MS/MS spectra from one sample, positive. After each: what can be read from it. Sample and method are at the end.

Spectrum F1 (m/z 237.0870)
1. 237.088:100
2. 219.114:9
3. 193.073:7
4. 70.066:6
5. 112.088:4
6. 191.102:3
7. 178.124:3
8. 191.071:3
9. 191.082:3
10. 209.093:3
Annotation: Tentative composition C11H13N2O4+. This scan alone may not settle the call. Estimated probability 0.64. Collision energy 30.
Peak formulas, by exact mass: 70.066 C4H8N+ | 191.082 C10H11N2O2+ | 209.093 C10H13N2O3+ | 237.088 C11H13N2O4+ precursor

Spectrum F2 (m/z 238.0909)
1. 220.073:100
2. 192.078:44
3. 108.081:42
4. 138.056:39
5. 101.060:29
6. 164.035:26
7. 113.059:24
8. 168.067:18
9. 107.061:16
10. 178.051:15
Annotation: Small ions: 138.056 C7H8NO2+, 108.081 C7H10N+, 101.060 C5H9O2+. Collision energy 30.

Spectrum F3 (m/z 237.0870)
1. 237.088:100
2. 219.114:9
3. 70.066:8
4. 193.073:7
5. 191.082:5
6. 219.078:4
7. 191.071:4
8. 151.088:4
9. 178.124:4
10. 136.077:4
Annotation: Tentative composition C11H13N2O4+. This scan alone may not settle the call. Estimated probability 0.71. Collision energy 30.
Peak formulas, by exact mass: 70.066 C4H8N+ | 136.077 C8H10NO+ | 151.088 C8H11N2O+ | 191.082 C10H11N2O2+ | 219.078 C11H11N2O3+ | 237.088 C11H13N2O4+ precursor

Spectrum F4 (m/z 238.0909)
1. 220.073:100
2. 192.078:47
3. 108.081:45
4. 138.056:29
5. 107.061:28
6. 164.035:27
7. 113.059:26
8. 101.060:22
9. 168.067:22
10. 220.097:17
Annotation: Small ions: 138.056 C7H8NO2+, 108.081 C7H10N+, 101.060 C5H9O2+. Collision energy 30.

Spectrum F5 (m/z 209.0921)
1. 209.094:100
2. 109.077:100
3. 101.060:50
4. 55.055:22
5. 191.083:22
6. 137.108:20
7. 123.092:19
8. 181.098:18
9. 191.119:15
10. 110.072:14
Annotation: Likely formula C10H12N2O3 ([M+H]+, ion C10H13N2O3+). Estimated probability 0.85. Collision energy 30.
Peak formulas, by exact mass: 55.055 C4H7+ | 101.060 C5H9O2+ | 109.077 C6H9N2+ | 123.092 C7H11N2+ | 137.108 C8H13N2+ | 181.098 C9H13N2O2+ | 191.083 C10H11N2O2+ | 209.094 C10H13N2O3+ precursor

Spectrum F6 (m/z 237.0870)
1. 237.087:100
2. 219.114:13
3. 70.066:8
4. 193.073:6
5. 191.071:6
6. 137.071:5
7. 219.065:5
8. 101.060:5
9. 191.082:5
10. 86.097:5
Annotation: Tentative composition C11H13N2O4+. This scan alone may not settle the call. Estimated probability 0.73. Collision energy 30.
Peak formulas, by exact mass: 70.066 C4H8N+ | 101.060 C5H9O2+ | 137.071 C7H9N2O+ | 191.082 C10H11N2O2+ | 237.087 C11H13N2O4+ precursor

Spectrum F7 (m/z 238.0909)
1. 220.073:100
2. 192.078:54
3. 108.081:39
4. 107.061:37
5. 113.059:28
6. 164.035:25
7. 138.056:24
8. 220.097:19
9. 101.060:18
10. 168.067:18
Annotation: Small ions: 138.056 C7H8NO2+, 108.081 C7H10N+, 101.060 C5H9O2+. Collision energy 30.

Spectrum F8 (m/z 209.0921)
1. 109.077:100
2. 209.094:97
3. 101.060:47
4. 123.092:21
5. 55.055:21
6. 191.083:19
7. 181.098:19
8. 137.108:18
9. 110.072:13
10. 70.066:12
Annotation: Likely formula C10H12N2O3 ([M+H]+, ion C10H13N2O3+). Estimated probability 0.81. Collision energy 30.
Peak formulas, by exact mass: 55.055 C4H7+ | 70.066 C4H8N+ | 101.060 C5H9O2+ | 109.077 C6H9N2+ | 123.092 C7H11N2+ | 137.108 C8H13N2+ | 181.098 C9H13N2O2+ | 191.083 C10H11N2O2+ | 209.094 C10H13N2O3+ precursor

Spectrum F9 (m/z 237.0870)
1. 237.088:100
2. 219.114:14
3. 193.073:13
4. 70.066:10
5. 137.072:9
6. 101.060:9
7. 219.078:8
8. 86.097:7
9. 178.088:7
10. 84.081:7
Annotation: Tentative composition C11H13N2O4+. This scan alone may not settle the call. Estimated probability 0.70. Collision energy 30.
Peak formulas, by exact mass: 70.066 C4H8N+ | 84.081 C5H10N+ | 101.060 C5H9O2+ | 137.072 C7H9N2O+ | 178.088 C10H12NO2+ | 219.078 C11H11N2O3+ | 237.088 C11H13N2O4+ precursor

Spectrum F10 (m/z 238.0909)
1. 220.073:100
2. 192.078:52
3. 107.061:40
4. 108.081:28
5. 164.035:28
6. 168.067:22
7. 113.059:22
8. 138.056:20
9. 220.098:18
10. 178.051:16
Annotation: Small ions: 138.056 C7H8NO2+, 108.081 C7H10N+. Collision energy 30.

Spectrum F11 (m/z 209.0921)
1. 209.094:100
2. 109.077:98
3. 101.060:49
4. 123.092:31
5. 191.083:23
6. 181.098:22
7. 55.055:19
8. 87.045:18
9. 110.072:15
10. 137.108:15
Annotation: Likely formula C10H12N2O3 ([M+H]+, ion C10H13N2O3+). Estimated probability 0.85. Collision energy 30.
Peak formulas, by exact mass: 55.055 C4H7+ | 87.045 C4H7O2+ | 101.060 C5H9O2+ | 109.077 C6H9N2+ | 123.092 C7H11N2+ | 137.108 C8H13N2+ | 181.098 C9H13N2O2+ | 191.083 C10H11N2O2+ | 209.094 C10H13N2O3+ precursor

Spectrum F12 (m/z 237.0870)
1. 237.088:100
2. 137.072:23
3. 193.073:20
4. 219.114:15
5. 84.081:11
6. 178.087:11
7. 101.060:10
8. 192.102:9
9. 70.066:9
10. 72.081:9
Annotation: Tentative composition C11H13N2O4+. This scan alone may not settle the call. Estimated probability 0.71. Collision energy 30.
Peak formulas, by exact mass: 70.066 C4H8N+ | 84.081 C5H10N+ | 101.060 C5H9O2+ | 137.072 C7H9N2O+ | 178.087 C10H12NO2+ | 237.088 C11H13N2O4+ precursor

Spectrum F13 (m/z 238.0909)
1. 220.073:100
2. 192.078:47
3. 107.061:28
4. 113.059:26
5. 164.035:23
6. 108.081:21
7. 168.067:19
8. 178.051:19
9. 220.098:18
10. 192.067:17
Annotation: Small ions: 108.081 C7H10N+. Collision energy 30.

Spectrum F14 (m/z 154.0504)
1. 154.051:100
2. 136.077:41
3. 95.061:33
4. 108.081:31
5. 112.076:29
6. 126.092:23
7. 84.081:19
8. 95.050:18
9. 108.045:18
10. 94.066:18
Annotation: Likely formula C7H7NO3 ([M+H]+, ion C7H8NO3+). Collision energy 40.

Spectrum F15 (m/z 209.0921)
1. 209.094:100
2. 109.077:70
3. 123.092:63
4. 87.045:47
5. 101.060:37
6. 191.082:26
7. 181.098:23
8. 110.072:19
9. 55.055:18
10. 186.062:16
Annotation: Likely formula C10H12N2O3 ([M+H]+, ion C10H13N2O3+). Estimated probability 0.82. Collision energy 30.
Peak formulas, by exact mass: 55.055 C4H7+ | 87.045 C4H7O2+ | 101.060 C5H9O2+ | 109.077 C6H9N2+ | 123.092 C7H11N2+ | 181.098 C9H13N2O2+ | 191.082 C10H11N2O2+ | 209.094 C10H13N2O3+ precursor

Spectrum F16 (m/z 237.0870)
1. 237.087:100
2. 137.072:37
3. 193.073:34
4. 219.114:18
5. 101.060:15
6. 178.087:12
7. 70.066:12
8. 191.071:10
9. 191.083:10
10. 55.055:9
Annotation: Tentative composition C11H13N2O4+. This scan alone may not settle the call. Estimated probability 0.67. Collision energy 30.
Peak formulas, by exact mass: 55.055 C4H7+ | 70.066 C4H8N+ | 101.060 C5H9O2+ | 137.072 C7H9N2O+ | 178.087 C10H12NO2+ | 191.083 C10H11N2O2+ | 237.087 C11H13N2O4+ precursor

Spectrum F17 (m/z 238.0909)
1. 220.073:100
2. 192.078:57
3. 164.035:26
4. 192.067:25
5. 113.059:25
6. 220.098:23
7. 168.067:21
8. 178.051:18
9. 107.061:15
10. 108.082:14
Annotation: Small ions: 108.082 C7H10N+. Collision energy 30.

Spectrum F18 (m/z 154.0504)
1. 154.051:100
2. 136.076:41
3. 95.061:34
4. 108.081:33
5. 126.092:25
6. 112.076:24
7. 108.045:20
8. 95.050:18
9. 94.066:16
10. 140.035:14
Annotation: Likely formula C7H7NO3 ([M+H]+, ion C7H8NO3+). Collision energy 40.

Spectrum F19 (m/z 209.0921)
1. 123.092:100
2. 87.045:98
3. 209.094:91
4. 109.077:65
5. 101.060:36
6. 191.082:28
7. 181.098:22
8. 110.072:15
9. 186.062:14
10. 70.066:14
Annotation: Likely formula C10H12N2O3 ([M+H]+, ion C10H13N2O3+). Estimated probability 0.79. Collision energy 30.
Peak formulas, by exact mass: 70.066 C4H8N+ | 87.045 C4H7O2+ | 101.060 C5H9O2+ | 109.077 C6H9N2+ | 123.092 C7H11N2+ | 181.098 C9H13N2O2+ | 191.082 C10H11N2O2+ | 209.094 C10H13N2O3+ precursor

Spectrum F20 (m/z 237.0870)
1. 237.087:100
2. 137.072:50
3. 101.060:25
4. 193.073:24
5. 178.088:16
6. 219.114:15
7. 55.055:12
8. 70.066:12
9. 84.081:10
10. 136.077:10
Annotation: Tentative composition C11H13N2O4+. This scan alone may not settle the call. Estimated probability 0.71. Collision energy 30.
Peak formulas, by exact mass: 55.055 C4H7+ | 70.066 C4H8N+ | 84.081 C5H10N+ | 101.060 C5H9O2+ | 136.077 C8H10NO+ | 137.072 C7H9N2O+ | 178.088 C10H12NO2+ | 237.087 C11H13N2O4+ precursor

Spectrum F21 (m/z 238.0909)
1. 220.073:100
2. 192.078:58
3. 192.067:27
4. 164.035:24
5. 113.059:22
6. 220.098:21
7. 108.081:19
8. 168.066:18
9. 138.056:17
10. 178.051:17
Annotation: Small ions: 138.056 C7H8NO2+, 108.081 C7H10N+. Collision energy 30.

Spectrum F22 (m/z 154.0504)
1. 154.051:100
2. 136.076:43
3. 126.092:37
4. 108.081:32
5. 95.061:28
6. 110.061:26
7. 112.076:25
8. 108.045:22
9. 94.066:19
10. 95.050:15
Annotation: Likely formula C7H7NO3 ([M+H]+, ion C7H8NO3+). Collision energy 40.

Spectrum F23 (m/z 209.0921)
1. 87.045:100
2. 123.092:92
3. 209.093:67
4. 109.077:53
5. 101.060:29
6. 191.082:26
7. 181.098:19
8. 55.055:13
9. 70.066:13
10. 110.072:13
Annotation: Likely formula C10H12N2O3 ([M+H]+, ion C10H13N2O3+). Estimated probability 0.80. Collision energy 30.
Peak formulas, by exact mass: 55.055 C4H7+ | 70.066 C4H8N+ | 87.045 C4H7O2+ | 101.060 C5H9O2+ | 109.077 C6H9N2+ | 123.092 C7H11N2+ | 181.098 C9H13N2O2+ | 191.082 C10H11N2O2+ | 209.093 C10H13N2O3+ precursor

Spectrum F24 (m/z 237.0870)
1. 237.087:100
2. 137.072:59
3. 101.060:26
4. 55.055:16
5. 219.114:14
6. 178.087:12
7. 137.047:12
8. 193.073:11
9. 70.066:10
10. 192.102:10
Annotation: Tentative composition C11H13N2O4+. This scan alone may not settle the call. Estimated probability 0.75. Collision energy 30.
Peak formulas, by exact mass: 55.055 C4H7+ | 70.066 C4H8N+ | 101.060 C5H9O2+ | 137.072 C7H9N2O+ | 178.087 C10H12NO2+ | 237.087 C11H13N2O4+ precursor

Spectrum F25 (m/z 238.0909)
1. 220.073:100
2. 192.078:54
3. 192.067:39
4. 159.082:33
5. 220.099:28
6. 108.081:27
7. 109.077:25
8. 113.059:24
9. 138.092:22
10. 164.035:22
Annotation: Small ions: 138.092 C8H12NO+, 108.081 C7H10N+. Collision energy 30.

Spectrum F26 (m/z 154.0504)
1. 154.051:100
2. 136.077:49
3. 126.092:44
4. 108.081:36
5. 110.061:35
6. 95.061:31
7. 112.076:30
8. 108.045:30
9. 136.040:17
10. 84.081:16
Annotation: Likely formula C7H7NO3 ([M+H]+, ion C7H8NO3+). Collision energy 40.

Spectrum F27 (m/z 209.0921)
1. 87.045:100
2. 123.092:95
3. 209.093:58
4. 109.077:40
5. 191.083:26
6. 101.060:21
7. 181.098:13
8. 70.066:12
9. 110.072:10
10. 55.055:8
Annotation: Likely formula C10H12N2O3 ([M+H]+, ion C10H13N2O3+). Estimated probability 0.83. Collision energy 30.
Peak formulas, by exact mass: 55.055 C4H7+ | 70.066 C4H8N+ | 87.045 C4H7O2+ | 101.060 C5H9O2+ | 109.077 C6H9N2+ | 123.092 C7H11N2+ | 181.098 C9H13N2O2+ | 191.083 C10H11N2O2+ | 209.093 C10H13N2O3+ precursor

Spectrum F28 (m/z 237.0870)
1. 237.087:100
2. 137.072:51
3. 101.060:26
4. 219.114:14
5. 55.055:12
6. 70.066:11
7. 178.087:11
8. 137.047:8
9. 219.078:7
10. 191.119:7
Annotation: Tentative composition C11H13N2O4+. This scan alone may not settle the call. Estimated probability 0.72. Collision energy 30.
Peak formulas, by exact mass: 55.055 C4H7+ | 70.066 C4H8N+ | 101.060 C5H9O2+ | 137.072 C7H9N2O+ | 178.087 C10H12NO2+ | 219.078 C11H11N2O3+ | 237.087 C11H13N2O4+ precursor

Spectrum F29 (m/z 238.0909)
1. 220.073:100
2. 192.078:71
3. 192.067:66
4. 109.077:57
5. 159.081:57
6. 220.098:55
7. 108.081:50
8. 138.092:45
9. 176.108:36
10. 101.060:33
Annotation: Small ions: 138.092 C8H12NO+, 108.081 C7H10N+, 101.060 C5H9O2+. Collision energy 30.

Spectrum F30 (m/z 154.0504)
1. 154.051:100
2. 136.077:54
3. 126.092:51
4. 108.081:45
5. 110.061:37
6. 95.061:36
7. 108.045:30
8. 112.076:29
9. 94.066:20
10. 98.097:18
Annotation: Likely formula C7H7NO3 ([M+H]+, ion C7H8NO3+). Collision energy 40.

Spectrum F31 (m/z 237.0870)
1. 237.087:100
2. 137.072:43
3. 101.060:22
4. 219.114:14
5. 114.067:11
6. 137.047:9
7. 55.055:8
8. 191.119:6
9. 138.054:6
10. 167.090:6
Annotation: Tentative composition C11H13N2O4+. This scan alone may not settle the call. Estimated probability 0.75. Collision energy 30.
Peak formulas, by exact mass: 55.055 C4H7+ | 101.060 C5H9O2+ | 137.072 C7H9N2O+ | 237.087 C11H13N2O4+ precursor

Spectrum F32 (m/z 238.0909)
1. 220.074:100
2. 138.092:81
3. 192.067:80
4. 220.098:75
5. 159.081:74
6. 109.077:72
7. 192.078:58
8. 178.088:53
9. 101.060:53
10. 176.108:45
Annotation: Small ions: 138.092 C8H12NO+, 101.060 C5H9O2+. Collision energy 30.

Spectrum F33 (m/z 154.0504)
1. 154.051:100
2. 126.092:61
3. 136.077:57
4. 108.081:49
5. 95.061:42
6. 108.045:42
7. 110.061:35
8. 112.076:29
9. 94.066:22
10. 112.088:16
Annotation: Likely formula C7H7NO3 ([M+H]+, ion C7H8NO3+). Collision energy 40.

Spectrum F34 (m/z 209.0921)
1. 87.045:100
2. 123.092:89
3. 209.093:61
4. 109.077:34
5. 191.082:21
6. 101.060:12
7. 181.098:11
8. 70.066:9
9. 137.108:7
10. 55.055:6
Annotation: Likely formula C10H12N2O3 ([M+H]+, ion C10H13N2O3+). Estimated probability 0.73. Collision energy 30.
Peak formulas, by exact mass: 55.055 C4H7+ | 70.066 C4H8N+ | 87.045 C4H7O2+ | 101.060 C5H9O2+ | 109.077 C6H9N2+ | 123.092 C7H11N2+ | 137.108 C8H13N2+ | 181.098 C9H13N2O2+ | 191.082 C10H11N2O2+ | 209.093 C10H13N2O3+ precursor

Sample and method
MS platform: Thermo Orbitrap Exploris 480
Study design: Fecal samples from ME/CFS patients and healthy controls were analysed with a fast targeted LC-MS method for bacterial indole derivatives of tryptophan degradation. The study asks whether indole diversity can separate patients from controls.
This injection: clinical group: healthy control; material: feces; extract: 50% methanol, C18 solid phase extraction; sample source: Fecal sample; chromatography: Reversed phase; CORTECS UPLC T3 (50 x 2.1mm, 1.6um)
Study: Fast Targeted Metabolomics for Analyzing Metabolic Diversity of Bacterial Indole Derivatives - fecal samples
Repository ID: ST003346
